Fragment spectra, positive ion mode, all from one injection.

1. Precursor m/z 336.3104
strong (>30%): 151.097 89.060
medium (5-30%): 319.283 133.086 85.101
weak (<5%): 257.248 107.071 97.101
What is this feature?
[M+NH4]+ of C18H38O4; probably Triethylene Glycol Monododecyl Ether, CCCCCCCCCCCCOCCOCCOCCO or a near isomer. Class: Organooxygen compounds. Observed at 331 s.
Assigned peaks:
  m/z 85.101 C6H13+
  m/z 107.071 C4H11O3+
  m/z 151.097 C6H15O4+
  m/z 319.283 C18H39O4+ (loss of NH3)
Possible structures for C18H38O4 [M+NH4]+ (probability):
  Triethylene Glycol Monododecyl Ether, CCCCCCCCCCCCOCCOCCOCCO: 0.72
  2-[2-[2-(10-methylundecoxy)ethoxy]ethoxy]ethanol, CC(C)CCCCCCCCCOCCOCCOCCO: 0.06
  2-[2-[2-(3-methylundecoxy)ethoxy]ethoxy]ethanol, CCCCCCCCC(C)CCOCCOCCOCCO: 0.05
  2-[2-[2-(9-methylundecoxy)ethoxy]ethoxy]ethanol, CCC(C)CCCCCCCCOCCOCCOCCO: 0.04
  2-[2-[2-(5-methylundecoxy)ethoxy]ethoxy]ethanol, CCCCCCC(C)CCCCOCCOCCOCCO: 0.03
  not listed: 0.10

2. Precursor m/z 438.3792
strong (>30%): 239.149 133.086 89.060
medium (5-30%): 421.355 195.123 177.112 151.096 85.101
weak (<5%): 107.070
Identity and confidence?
Likely formula C23H48O6 ([M+NH4]+, ion C23H52NO6+). Class: Organooxygen compounds. Observed at 335 s.
Assigned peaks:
  m/z 85.101 C6H13+
  m/z 151.096 C6H15O4+
  m/z 195.123 C8H19O5+
  m/z 239.149 C10H23O6+
  m/z 421.355 C23H49O6+ (loss of NH3)
Possible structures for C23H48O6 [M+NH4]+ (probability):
  2-[2-[2-[2-(2-tridecoxyethoxy)ethoxy]ethoxy]ethoxy]ethanol, CCCCCCCCCCCCCOCCOCCOCCOCCOCCO: 0.20
  CCCCCCCCCCCC(C)OCCOCCOCCOCCOCCO (in silico): 0.11
  not listed: 0.69

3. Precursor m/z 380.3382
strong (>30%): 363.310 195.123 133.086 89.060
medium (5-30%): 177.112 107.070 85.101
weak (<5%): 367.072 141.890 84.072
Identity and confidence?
[M+NH4]+ of C20H42O5; probably 3,6,9,12-Tetraoxatetracosan-1-ol, CCCCCCCCCCCCOCCOCCOCCOCCO or a near isomer. Class: Organooxygen compounds. Observed at 331 s.
Assigned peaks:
  m/z 85.101 C6H13+
  m/z 107.070 C4H11O3+
  m/z 195.123 C8H19O5+
  m/z 363.310 C20H43O5+ (loss of NH3)
Possible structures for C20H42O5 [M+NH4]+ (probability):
  3,6,9,12-Tetraoxatetracosan-1-ol, CCCCCCCCCCCCOCCOCCOCCOCCO: 0.82
  2-[2-[2-[2-(3-methylundecoxy)ethoxy]ethoxy]ethoxy]ethanol, CCCCCCCCC(C)CCOCCOCCOCCOCCO: 0.06
  not listed: 0.12

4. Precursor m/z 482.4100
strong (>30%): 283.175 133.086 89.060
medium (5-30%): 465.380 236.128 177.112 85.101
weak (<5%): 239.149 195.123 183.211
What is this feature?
Low-mass fragments fit 89.060 C4H9O2+, 85.101 C6H13+. Commonly read as 89.060 (polyethylene glycol unit), though other structures fit. No confident formula. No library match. Observed at 332 s.

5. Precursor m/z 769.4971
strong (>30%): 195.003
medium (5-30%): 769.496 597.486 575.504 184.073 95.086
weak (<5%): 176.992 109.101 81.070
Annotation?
Likely formula C40H75O10P ([M+Na]+, ion C40H75NaO10P+). Class: Glycerophospholipids. A better scan would help confirm this. Observed at 337 s.
Assigned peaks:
  m/z 95.086 C7H11+
  m/z 184.073 C9H12O4+•
  m/z 195.003 C3H9NaO6P+
  m/z 769.496 C40H75NaO10P+ (precursor)

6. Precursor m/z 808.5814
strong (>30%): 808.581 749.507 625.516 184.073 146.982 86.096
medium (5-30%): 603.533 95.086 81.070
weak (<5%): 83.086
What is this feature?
Likely formula C44H84NO8P ([M+Na]+, ion C44H84NNaO8P+). Observed at 336 s.
Assigned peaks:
  m/z 81.070 C6H9+
  m/z 83.086 C6H11+
  m/z 86.096 C5H12N+
  m/z 95.086 C7H11+
  m/z 146.982 C2H5NaO4P+
  m/z 749.507 C41H75NaO8P+ (loss of C3H9N)
  m/z 808.581 C44H84NNaO8P+ (precursor)

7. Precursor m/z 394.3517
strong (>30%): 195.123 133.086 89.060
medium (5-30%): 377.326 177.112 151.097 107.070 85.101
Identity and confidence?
Likely formula C21H44O5 ([M+NH4]+, ion C21H48NO5+). Class: Organooxygen compounds. A better scan would help confirm this. Observed at 336 s.
Assigned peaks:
  m/z 85.101 C6H13+
  m/z 107.070 C4H11O3+
  m/z 151.097 C6H15O4+
  m/z 195.123 C8H19O5+
  m/z 377.326 C21H45O5+ (loss of NH3)
Possible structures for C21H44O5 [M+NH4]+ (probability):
  2-[2-[2-(2-tridecoxyethoxy)ethoxy]ethoxy]ethanol, CCCCCCCCCCCCCOCCOCCOCCOCCO: 0.12
  2-[2-[2-(2-tridecan-7-yloxyethoxy)ethoxy]ethoxy]ethanol, CCCCCCC(CCCCCC)OCCOCCOCCOCCO: 0.06
  CCCCCCCCCCCC(C)OCCOCCOCCOCCO (in silico): 0.04
  not listed: 0.78

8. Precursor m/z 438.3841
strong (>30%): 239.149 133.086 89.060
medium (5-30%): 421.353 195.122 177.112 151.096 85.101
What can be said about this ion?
Low-mass fragments fit 89.060 C4H9O2+, 85.101 C6H13+. Commonly read as 89.060 (polyethylene glycol unit), though other structures fit. No confident formula. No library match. Observed at 333 s.

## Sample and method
Acquired on: Q-Exactive
Run type: blank
Title: Corn Time Laps II
Repository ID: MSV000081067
